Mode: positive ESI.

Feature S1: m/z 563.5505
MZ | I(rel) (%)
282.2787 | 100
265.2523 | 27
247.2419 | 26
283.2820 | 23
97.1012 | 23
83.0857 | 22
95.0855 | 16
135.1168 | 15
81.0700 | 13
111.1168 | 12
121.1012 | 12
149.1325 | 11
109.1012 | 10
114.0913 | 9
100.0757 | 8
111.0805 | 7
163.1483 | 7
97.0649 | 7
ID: The ion at 282.2787 would be the monomer if this is a proton-bound dimer. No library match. No formula scored well. Small ions: 163.1483 C12H19+, 149.1325 C11H17+, 135.1168 C10H15+, 121.1012 C9H13+, 111.1168 C8H15+, 109.1012 C8H13+, 97.1012 C7H13+, 95.0855 C7H11+, 83.0857 C6H11+, 81.0700 C6H9+. Eluted at 11.2 min.

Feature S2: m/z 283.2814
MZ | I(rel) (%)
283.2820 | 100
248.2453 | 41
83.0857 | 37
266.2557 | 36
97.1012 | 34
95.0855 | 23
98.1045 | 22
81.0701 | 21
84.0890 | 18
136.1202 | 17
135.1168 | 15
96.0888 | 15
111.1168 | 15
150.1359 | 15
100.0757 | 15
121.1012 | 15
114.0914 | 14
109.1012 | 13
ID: The ion is C18H36NO+. The selected precursor is its M+1 isotope peak. Eluted at 11.3 min.

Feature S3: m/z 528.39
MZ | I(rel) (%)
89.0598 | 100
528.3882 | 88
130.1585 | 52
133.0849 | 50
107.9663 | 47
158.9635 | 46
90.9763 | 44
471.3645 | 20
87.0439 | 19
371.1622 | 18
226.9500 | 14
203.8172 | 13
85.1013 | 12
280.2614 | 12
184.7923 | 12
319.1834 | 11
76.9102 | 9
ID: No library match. No formula scored well. Small ions: 130.1585 C8H20N+, 89.0598 C4H9O2+, 87.0439 C4H7O2+, 85.1013 C6H13+. Commonly read as 89.0598 (polyethylene glycol unit), though other structures fit. Eluted at 11.4 min.

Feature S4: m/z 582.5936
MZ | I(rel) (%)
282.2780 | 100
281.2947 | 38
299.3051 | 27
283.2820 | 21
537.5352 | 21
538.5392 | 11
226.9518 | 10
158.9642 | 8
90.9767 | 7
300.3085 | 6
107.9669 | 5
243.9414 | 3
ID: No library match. No formula scored well. Eluted at 11.5 min.

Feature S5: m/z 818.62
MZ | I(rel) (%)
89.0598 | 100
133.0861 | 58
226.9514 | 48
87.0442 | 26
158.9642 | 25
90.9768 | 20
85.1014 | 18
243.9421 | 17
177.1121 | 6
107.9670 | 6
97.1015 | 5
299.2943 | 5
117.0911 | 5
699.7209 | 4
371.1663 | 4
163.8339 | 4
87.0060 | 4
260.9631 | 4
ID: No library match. No formula scored well. Small ions: 89.0598 C4H9O2+, 87.0442 C4H7O2+, 85.1014 C6H13+. Commonly read as 89.0598 (polyethylene glycol unit), though other structures fit. Eluted at 11.5 min.

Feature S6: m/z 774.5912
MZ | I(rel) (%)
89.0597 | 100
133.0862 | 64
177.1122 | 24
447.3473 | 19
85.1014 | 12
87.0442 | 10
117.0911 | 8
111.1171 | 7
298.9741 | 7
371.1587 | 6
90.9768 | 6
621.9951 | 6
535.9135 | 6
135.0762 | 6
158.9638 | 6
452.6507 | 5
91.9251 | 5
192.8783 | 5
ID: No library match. No formula scored well. Small ions: 133.0862 C6H13O3+, 111.1171 C8H15+, 89.0597 C4H9O2+, 87.0442 C4H7O2+, 85.1014 C6H13+. Commonly read as 133.0862 (polyethylene glycol unit), 89.0597 (polyethylene glycol unit), though other structures fit. Eluted at 11.5 min.

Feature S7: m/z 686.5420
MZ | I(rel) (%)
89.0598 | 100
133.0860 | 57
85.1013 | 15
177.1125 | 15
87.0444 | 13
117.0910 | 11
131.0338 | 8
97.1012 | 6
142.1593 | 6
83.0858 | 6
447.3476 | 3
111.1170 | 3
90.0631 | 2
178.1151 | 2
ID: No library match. No formula scored well. Small ions: 142.1593 C9H20N+, 97.1012 C7H13+, 89.0598 C4H9O2+, 87.0444 C4H7O2+, 85.1013 C6H13+, 83.0858 C6H11+. Commonly read as 89.0598 (polyethylene glycol unit), though other structures fit. Eluted at 11.5 min.

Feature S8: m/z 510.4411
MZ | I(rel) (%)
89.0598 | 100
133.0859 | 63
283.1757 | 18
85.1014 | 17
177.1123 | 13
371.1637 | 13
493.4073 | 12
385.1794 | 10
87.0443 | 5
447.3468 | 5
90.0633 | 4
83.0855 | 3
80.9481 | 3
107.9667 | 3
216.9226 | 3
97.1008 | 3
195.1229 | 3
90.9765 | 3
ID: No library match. No formula scored well. Small ions: 89.0598 C4H9O2+, 85.1014 C6H13+. Commonly read as 89.0598 (polyethylene glycol unit), though other structures fit. Eluted at 11.6 min.

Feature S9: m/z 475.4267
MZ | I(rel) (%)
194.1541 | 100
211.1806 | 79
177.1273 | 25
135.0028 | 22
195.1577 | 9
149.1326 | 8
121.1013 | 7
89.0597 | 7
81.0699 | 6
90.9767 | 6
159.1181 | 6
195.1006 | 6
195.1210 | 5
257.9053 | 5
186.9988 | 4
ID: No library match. No formula scored well. Small ions: 149.1326 C11H17+, 121.1013 C9H13+, 89.0597 C4H9O2+, 81.0699 C6H9+. Eluted at 11.7 min.

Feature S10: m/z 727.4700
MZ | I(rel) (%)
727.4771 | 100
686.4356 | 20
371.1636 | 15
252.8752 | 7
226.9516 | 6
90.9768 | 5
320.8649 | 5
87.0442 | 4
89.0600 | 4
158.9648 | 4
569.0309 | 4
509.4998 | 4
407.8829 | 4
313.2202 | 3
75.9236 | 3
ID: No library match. No formula scored well. Small ions: 89.0600 C4H9O2+, 87.0442 C4H7O2+. Commonly read as 89.0600 (polyethylene glycol unit), though other structures fit. Eluted at 11.7 min.

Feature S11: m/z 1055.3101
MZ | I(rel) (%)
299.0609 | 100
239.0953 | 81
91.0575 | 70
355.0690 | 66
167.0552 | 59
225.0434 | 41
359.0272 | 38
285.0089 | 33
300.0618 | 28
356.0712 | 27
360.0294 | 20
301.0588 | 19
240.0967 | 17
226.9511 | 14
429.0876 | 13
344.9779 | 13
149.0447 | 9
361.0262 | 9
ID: Likely siloxane background ion. Estimated probability 0.95. Eluted at 11.7 min.

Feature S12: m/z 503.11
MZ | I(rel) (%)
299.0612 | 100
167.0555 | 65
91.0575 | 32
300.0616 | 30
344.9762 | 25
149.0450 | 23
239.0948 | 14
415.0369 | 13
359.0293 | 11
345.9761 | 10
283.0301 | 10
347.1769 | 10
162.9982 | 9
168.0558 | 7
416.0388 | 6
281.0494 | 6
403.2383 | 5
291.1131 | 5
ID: Likely siloxane background ion. Estimated probability 0.95. Eluted at 11.9 min.

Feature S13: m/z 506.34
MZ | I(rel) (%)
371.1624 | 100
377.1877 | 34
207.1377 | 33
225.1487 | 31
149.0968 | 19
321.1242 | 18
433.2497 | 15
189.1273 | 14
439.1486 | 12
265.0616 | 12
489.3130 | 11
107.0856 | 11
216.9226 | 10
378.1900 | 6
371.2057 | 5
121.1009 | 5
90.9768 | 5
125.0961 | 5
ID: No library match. No formula scored well. Small ions: 149.0968 C10H13O+, 107.0856 C8H11+. Eluted at 12.0 min.

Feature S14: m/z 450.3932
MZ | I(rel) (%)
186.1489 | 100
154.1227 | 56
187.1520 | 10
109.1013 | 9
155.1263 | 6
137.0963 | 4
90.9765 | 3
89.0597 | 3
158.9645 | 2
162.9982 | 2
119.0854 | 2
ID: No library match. No formula scored well. Small ions: 109.1013 C8H13+. Eluted at 12.0 min.

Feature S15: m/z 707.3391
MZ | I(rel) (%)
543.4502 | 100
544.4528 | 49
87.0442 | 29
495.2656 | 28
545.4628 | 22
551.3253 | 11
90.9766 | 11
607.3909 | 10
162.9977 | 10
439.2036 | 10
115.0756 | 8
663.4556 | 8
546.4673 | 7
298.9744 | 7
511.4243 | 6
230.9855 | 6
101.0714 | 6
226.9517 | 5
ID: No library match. No formula scored well. Small ions: 115.0756 C6H11O2+, 101.0714 C4H9N2O+, 87.0442 C4H7O2+. Eluted at 12.0 min.

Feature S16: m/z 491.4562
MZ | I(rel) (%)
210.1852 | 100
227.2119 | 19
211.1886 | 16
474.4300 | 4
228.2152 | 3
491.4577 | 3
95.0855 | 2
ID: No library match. No formula scored well. Eluted at 12.1 min.

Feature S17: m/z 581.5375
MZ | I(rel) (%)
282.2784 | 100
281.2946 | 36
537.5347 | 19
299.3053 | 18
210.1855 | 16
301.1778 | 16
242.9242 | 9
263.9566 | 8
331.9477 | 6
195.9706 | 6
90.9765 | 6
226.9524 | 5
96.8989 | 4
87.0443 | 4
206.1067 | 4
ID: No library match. No formula scored well. Eluted at 12.1 min.

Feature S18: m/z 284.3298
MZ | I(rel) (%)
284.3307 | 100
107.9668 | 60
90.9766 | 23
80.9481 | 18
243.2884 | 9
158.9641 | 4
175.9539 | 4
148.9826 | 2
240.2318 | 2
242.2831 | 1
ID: Likely inorganic or metal-containing ion. Estimated probability 0.80. Eluted at 12.1 min.

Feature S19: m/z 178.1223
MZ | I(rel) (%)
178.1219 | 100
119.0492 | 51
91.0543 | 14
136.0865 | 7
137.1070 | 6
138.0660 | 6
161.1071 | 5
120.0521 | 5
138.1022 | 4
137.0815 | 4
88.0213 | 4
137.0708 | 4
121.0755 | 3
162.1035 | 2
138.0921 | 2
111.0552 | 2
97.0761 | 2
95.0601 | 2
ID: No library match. No formula scored well. Small ions: 138.1022 C7H12N3+, 137.1070 C8H13N2+, 136.0865 C7H10N3+, 121.0755 C7H9N2+, 91.0543 C7H7+. Commonly read as 91.0543 (benzyl or tropylium), though other structures fit. Eluted at 12.1 min.

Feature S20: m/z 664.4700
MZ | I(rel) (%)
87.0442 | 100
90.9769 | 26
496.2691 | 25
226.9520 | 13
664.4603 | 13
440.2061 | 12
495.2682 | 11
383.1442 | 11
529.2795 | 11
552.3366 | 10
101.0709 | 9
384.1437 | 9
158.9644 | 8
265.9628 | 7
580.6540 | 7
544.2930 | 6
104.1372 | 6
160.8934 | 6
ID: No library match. No formula scored well. Small ions: 101.0709 C4H9N2O+, 87.0442 C4H7O2+. Eluted at 12.1 min.

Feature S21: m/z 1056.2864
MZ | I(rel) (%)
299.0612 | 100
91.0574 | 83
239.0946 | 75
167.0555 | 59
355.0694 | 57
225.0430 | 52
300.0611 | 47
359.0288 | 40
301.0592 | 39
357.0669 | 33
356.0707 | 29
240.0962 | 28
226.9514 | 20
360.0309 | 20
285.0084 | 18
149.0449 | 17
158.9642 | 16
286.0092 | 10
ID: Likely siloxane background ion. Estimated probability 0.95. Eluted at 12.4 min.

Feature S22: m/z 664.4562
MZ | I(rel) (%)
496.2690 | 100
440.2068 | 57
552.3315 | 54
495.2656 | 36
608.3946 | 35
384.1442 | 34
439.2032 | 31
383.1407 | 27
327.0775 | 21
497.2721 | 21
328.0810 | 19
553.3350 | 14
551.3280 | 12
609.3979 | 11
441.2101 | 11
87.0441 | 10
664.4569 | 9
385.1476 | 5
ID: Ion formula probably C42H64O4P+. The selected precursor is its M+1 isotope peak. Eluted at 12.8 min.

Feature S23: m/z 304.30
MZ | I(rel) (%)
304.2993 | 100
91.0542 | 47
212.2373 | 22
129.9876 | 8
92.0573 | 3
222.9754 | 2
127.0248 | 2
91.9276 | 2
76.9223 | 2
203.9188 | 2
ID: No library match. No formula scored well. Small ions: 91.0542 C7H7+. Commonly read as 91.0542 (benzyl or tropylium), though other structures fit. Eluted at 13.0 min.

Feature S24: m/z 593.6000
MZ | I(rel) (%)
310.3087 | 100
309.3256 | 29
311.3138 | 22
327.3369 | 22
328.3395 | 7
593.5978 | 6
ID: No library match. No formula scored well. Eluted at 13.0 min.

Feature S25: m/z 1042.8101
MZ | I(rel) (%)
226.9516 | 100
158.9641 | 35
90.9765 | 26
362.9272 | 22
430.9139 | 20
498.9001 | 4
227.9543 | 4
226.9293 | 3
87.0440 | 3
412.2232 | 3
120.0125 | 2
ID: Probably not a sample metabolite as such: salt cluster ion, C15H11O26F6Na14+. Estimated probability 0.90. Eluted at 13.0 min.

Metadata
Source given for the study: environmental samples
Mass spectrometer: Q Exactive
Preparation in this study: Seawater extracted on PPL solid-phase cartridges, eluted with methanol; LC-MS/MS in positive mode on a Q Exactive.
Method: positive mode
Extract: PPL solid-phase extraction
Material: seawater dissolved organic matter
Project: Marine DOM Hawaii K-Bay Survey
